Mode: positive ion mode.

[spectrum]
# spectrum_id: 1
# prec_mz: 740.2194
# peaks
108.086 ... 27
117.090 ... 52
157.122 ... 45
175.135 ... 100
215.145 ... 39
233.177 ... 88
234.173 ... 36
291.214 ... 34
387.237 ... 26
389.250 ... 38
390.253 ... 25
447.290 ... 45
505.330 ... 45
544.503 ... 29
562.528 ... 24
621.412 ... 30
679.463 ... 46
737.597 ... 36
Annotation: No annotation. Observed at 668 s.

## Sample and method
Organism or sample type: Homo sapiens
Mass spectrometer: maXis
Study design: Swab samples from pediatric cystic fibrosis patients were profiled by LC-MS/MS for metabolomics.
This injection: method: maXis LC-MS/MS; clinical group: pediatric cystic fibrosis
Project: Pediatric CF samples
Repository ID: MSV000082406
